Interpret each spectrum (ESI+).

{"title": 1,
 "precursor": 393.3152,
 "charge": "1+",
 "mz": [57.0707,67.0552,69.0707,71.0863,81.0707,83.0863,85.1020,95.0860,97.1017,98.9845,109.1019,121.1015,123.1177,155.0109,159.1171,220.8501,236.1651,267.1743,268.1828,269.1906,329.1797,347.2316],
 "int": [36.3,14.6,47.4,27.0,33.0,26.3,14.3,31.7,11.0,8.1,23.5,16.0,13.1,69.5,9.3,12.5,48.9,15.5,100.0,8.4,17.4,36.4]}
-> By mass alone: 159.1171 C12H15+, 123.1177 C9H15+, 121.1015 C9H13+, 109.1019 C8H13+, 97.1017 C7H13+, 95.0860 C7H11+, 85.1020 C6H13+, 83.0863 C6H11+, 81.0707 C6H9+, 71.0863 C5H11+, 69.0707 C5H9+, 57.0707 C4H9+. Formula: undetermined. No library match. Retention 13.7 min.

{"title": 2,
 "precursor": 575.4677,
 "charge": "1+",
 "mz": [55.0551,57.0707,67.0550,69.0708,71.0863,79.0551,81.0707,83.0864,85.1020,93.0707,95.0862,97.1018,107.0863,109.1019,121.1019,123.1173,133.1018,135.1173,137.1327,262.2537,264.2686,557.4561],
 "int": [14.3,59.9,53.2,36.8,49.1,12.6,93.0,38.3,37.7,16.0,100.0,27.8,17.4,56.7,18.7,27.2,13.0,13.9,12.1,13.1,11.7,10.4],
 "annotation": ["C4H7+","C4H9+","C5H7+","C5H9+","C5H11+","C6H7+","C6H9+","C6H11+","C6H13+","C7H9+","C7H11+","C7H13+","C8H11+","C8H13+","C9H13+","C9H15+","C10H13+","C10H15+","C10H17+","","",""]}
-> Tentative composition C36H63O5+. Retention 13.7 min.

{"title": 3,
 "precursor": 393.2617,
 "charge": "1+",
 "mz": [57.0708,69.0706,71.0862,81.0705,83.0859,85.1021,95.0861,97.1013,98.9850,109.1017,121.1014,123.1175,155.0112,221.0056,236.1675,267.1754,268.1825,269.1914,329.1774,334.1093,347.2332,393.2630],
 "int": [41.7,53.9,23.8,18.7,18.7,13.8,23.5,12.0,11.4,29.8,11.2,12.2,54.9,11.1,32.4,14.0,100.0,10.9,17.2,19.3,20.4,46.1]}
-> By mass alone: 123.1175 C9H15+, 121.1014 C9H13+, 109.1017 C8H13+, 97.1013 C7H13+, 95.0861 C7H11+, 85.1021 C6H13+, 83.0859 C6H11+, 81.0705 C6H9+, 71.0862 C5H11+, 69.0706 C5H9+. Formula: undetermined. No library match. Retention 13.7 min.

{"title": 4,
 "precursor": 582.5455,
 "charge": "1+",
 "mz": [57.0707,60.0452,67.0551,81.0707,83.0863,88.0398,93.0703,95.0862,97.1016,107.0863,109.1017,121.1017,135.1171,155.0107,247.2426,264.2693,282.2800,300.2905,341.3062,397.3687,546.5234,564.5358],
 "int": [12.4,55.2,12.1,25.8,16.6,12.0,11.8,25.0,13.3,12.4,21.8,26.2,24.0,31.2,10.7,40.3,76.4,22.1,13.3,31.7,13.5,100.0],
 "annotation": ["C4H9+","C2H6NO+","C5H7+","C6H9+","C6H11+","C3H6NO2+","C7H9+","C7H11+","C7H13+","C8H11+","C8H13+","C9H13+","C10H15+","","C18H31+","C18H34N+","C18H36NO+","C18H38NO2+","C21H41O3+","C25H49O3+","","C36H70NO3+ loss of H2O"]}
-> Likely formula C36H71NO4 ([M+H]+, ion C36H72NO4+). Retention 13.7 min.

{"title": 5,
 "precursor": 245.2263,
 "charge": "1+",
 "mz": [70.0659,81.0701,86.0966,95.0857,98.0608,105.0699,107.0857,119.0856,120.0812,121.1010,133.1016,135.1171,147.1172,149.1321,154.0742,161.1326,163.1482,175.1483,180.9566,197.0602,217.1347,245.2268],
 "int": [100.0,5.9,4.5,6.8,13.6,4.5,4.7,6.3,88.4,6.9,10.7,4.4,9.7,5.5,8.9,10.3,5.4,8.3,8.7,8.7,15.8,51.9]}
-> By mass alone: 147.1172 C11H15+, 133.1016 C10H13+, 119.0856 C9H11+, 95.0857 C7H11+, 81.0701 C6H9+. Formula: undetermined. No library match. Retention 13.7 min.

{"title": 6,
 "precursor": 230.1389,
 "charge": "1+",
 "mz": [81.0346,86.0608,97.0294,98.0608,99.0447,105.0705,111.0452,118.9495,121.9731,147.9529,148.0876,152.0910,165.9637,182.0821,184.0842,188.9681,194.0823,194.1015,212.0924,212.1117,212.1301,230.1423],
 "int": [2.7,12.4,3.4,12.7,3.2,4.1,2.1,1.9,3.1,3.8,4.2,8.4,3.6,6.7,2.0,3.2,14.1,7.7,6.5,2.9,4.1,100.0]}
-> Neutral losses: H2O to 212.1301. By mass alone: 148.0876 C8H10N3+, 99.0447 C5H7O2+, 98.0608 C5H8NO+, 97.0294 C5H5O2+, 86.0608 C4H8NO+. Formula: undetermined. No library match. Retention 13.7 min.

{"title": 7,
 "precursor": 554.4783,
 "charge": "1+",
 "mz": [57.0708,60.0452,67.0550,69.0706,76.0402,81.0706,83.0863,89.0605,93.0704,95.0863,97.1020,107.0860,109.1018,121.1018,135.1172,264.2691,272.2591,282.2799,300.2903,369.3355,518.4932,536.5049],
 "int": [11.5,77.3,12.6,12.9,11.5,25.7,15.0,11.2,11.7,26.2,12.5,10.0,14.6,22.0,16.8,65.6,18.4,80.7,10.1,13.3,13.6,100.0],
 "annotation": ["C4H9+","C2H6NO+","C5H7+","C5H9+","C2H6NO2+","C6H9+","C6H11+","","C7H9+","C7H11+","C7H13+","C8H11+","C8H13+","C9H13+","C10H15+","C18H34N+","C16H34NO2+","C18H36NO+","C18H38NO2+","","",""]}
-> Tentative composition C33H64NO5+. The call may need more than this one scan. Retention 13.7 min.
Ranked candidates for C33H63NO5 [M+H]+: CC(C)CCCCCCCCCCCC(=O)OC(CCCCCCCCCCC(C)C)CC(=O)NCC(=O)O: 0.09; Topostin B-553, CCCCCCCCCCCCCC(CC(=O)NCC(=O)O)OC(=O)CCCCCCCCCCCC(C)C: 0.07; other: 0.84

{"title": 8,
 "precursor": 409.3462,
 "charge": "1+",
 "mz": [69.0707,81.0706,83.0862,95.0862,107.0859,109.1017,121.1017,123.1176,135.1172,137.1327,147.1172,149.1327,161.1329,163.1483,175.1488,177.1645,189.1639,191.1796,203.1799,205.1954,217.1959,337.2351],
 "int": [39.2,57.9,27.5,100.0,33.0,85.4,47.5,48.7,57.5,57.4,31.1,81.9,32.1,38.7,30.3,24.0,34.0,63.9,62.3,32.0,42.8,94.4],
 "annotation": ["C5H9+","C6H9+","C6H11+","C7H11+","C8H11+","C8H13+","C9H13+","C9H15+","C10H15+","C10H17+","C11H15+","C11H17+","C12H17+","C12H19+","C13H19+","C13H21+","C14H21+","C14H23+","C15H23+","C15H25+","C16H25+",""]}
-> Tentative composition C29H45O+. Retention 13.7 min.

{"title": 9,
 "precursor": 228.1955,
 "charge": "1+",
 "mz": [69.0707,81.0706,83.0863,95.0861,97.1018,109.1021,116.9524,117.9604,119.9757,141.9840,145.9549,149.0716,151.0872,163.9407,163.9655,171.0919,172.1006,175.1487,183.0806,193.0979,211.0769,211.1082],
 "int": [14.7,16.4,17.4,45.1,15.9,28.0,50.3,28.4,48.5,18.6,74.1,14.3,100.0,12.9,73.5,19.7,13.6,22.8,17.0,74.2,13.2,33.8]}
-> Tentative composition C13H26NO2+. Some main peaks are unassigned, so the spectrum may be mixed. Retention 13.7 min.

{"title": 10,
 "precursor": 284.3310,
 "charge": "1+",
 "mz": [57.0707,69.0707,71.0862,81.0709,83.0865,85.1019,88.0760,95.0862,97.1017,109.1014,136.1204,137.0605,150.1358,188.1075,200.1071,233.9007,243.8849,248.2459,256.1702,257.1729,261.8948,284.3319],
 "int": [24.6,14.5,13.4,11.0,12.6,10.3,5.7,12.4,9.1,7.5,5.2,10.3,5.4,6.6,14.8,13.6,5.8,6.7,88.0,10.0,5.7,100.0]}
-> By mass alone: 85.1019 C6H13+, 71.0862 C5H11+, 69.0707 C5H9+. Formula: undetermined. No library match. Retention 13.7 min.

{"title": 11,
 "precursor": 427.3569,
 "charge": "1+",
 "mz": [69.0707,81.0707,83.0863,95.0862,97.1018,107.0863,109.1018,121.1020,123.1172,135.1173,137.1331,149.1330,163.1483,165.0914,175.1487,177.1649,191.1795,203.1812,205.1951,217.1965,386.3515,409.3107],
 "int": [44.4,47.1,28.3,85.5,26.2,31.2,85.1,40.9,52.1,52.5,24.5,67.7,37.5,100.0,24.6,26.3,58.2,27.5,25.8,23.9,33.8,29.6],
 "annotation": ["C5H9+","C6H9+","C6H11+","C7H11+","C7H13+","C8H11+","C8H13+","C9H13+","C9H15+","C10H15+","C10H17+","C11H17+","C12H19+","C10H13O2+","C13H19+","C13H21+","C14H23+","C15H23+","C15H25+","C16H25+","",""]}
-> Tentative composition C29H47O2+. Retention 13.7 min.
Ranked candidates for C29H46O2 [M+H]+: CC(C)=CCCC(C)=CCCC(C)CCCC1(C)CCc2c(C)c(O)c(C)c(C)c2O1: 0.44; other: 0.56

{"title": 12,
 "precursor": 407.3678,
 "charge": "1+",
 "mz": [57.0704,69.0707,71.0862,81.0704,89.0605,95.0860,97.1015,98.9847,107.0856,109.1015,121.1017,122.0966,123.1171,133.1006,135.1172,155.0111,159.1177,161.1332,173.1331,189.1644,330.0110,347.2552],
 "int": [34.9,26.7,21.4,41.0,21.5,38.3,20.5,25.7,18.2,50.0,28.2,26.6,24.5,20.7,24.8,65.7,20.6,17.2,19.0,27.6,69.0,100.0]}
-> By mass alone: 173.1331 C13H17+, 161.1332 C12H17+, 159.1177 C12H15+, 135.1172 C10H15+, 123.1171 C9H15+, 122.0966 C8H12N+, 121.1017 C9H13+, 109.1015 C8H13+, 107.0856 C8H11+, 97.1015 C7H13+, 95.0860 C7H11+, 89.0605 C4H9O2+, 81.0704 C6H9+, 71.0862 C5H11+, 69.0707 C5H9+, 57.0704 C4H9+. Formula: undetermined. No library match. Retention 13.7 min.

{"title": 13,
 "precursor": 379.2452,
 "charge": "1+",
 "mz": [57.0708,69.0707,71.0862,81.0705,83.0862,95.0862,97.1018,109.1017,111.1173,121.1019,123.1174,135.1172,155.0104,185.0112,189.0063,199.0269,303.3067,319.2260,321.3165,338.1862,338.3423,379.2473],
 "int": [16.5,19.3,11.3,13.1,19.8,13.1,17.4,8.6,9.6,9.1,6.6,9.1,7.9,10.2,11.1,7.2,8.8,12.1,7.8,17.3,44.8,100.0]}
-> Neutral losses: C2H4O2 to 319.2260. By mass alone: 135.1172 C10H15+, 123.1174 C9H15+, 121.1019 C9H13+, 111.1173 C8H15+, 109.1017 C8H13+, 97.1018 C7H13+, 95.0862 C7H11+, 83.0862 C6H11+, 81.0705 C6H9+, 71.0862 C5H11+, 69.0707 C5H9+. Formula: undetermined. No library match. Retention 13.7 min.

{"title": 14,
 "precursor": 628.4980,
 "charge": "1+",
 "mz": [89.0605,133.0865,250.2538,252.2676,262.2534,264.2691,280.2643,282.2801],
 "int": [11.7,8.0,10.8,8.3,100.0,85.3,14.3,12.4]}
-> By mass alone: 133.0865 C6H13O3+, 89.0605 C4H9O2+. Formula: undetermined. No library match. Retention 13.7 min.

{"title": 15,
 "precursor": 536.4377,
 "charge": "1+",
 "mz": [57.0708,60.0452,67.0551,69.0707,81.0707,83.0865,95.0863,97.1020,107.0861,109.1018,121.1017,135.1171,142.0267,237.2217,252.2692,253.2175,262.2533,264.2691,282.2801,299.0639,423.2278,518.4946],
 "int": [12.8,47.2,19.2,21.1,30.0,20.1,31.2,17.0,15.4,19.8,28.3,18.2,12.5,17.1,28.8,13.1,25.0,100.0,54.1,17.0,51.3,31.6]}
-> By mass alone: 135.1171 C10H15+, 121.1017 C9H13+, 109.1018 C8H13+, 107.0861 C8H11+, 97.1020 C7H13+, 95.0863 C7H11+, 83.0865 C6H11+, 81.0707 C6H9+, 69.0707 C5H9+, 67.0551 C5H7+, 60.0452 C2H6NO+. Formula: undetermined. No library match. Retention 13.7 min.

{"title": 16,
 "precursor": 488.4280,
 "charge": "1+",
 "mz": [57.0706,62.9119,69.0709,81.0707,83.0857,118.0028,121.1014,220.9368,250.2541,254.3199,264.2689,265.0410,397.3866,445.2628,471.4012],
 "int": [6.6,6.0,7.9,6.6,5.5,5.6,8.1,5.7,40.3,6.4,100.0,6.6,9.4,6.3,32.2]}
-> By mass alone: 121.1014 C9H13+, 83.0857 C6H11+, 81.0707 C6H9+, 57.0706 C4H9+. Formula: undetermined. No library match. Retention 13.7 min.

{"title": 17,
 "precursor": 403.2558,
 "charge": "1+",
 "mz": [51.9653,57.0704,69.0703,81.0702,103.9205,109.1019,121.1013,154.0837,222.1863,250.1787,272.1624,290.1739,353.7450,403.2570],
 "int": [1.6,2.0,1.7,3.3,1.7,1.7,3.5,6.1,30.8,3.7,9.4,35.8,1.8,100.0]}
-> By mass alone: 121.1013 C9H13+, 81.0702 C6H9+, 57.0704 C4H9+. Formula: undetermined. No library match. Retention 13.7 min.

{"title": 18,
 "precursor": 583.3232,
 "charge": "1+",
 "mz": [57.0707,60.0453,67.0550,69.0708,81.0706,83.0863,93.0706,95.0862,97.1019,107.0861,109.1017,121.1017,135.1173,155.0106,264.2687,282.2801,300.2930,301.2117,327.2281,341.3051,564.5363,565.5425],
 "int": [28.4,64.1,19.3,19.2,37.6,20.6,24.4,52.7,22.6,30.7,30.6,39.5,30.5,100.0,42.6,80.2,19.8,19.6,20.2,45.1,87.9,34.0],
 "annotation": ["C4H9+","","C5H7+","C5H9+","C6H9+","C6H11+","C7H9+","C7H11+","C7H13+","C8H11+","C8H13+","C9H13+","C10H15+","C3H8O5P+","","","","","","","",""]}
-> Tentative composition C27H52O11P+. This ion alone may not settle the call. Retention 13.7 min.

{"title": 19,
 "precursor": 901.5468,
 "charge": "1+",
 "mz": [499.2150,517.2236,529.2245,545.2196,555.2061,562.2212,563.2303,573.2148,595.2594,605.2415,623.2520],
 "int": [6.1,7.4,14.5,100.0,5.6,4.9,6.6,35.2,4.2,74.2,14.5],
 "annotation": ["","C31H33O7+","","C33H29N4O4+","","","C33H31N4O5+","C34H29N4O5+","","C35H33N4O6+","C35H35N4O7+"]}
-> Likely formula C55H72N4O7 ([M+H]+, ion C55H73N4O7+). Class: Tetrapyrroles and derivatives. Retention 13.7 min.
Ranked candidates for C55H72N4O7 [M+H]+: C=Cc1c(C)c2cc3nc(c4c5[nH]c(cc6nc(cc1[nH]2)C(C=O)=C6CC)c(C)c5C(=O)C4(O)C(=O)OC)C(CCC(=O)OCC=C(C)CCCC(C)CCCC(C)CCCC(C)C)C3C: 0.30; other: 0.70

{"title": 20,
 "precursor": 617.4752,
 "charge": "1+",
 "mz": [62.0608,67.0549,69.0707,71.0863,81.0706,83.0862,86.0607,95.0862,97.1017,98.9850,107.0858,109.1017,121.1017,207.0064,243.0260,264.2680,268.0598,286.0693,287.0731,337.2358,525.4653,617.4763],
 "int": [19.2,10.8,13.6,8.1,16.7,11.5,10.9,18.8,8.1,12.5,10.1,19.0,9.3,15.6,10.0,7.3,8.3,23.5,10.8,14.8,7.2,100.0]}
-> By mass alone: 121.1017 C9H13+, 109.1017 C8H13+, 107.0858 C8H11+, 97.1017 C7H13+, 95.0862 C7H11+, 86.0607 C4H8NO+, 83.0862 C6H11+, 81.0706 C6H9+, 71.0863 C5H11+, 69.0707 C5H9+, 67.0549 C5H7+, 62.0608 C2H8NO+. Formula: undetermined. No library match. Retention 13.7 min.

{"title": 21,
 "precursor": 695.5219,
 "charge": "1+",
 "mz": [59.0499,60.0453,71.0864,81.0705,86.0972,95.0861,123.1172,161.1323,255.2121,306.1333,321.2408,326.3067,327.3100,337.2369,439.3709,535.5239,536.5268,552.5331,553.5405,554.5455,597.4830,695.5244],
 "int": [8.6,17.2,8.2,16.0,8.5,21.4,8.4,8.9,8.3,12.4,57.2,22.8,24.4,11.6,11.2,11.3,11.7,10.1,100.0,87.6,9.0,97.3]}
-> By mass alone: 123.1172 C9H15+, 95.0861 C7H11+, 86.0972 C5H12N+, 81.0705 C6H9+, 71.0864 C5H11+, 59.0499 C3H7O+. Formula: undetermined. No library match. Retention 13.7 min.

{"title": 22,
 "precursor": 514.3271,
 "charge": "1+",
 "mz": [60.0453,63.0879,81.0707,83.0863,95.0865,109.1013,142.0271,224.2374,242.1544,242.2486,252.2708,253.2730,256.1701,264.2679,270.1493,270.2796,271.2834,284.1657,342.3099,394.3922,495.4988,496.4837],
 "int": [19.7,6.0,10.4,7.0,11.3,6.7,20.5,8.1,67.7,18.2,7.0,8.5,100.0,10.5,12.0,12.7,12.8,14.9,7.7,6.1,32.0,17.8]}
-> By mass alone: 109.1013 C8H13+, 95.0865 C7H11+, 83.0863 C6H11+, 81.0707 C6H9+. Formula: undetermined. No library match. Retention 13.7 min.

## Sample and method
Source given for the study: cereal vinegar sediment (food)
MS platform: Q Exactive HF-X
Study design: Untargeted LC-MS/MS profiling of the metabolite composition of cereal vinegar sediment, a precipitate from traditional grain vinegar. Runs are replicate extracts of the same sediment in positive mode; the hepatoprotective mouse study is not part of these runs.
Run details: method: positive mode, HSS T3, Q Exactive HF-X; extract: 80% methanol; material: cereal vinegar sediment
Title: LC-MS raw data for cereal vinegar sediments
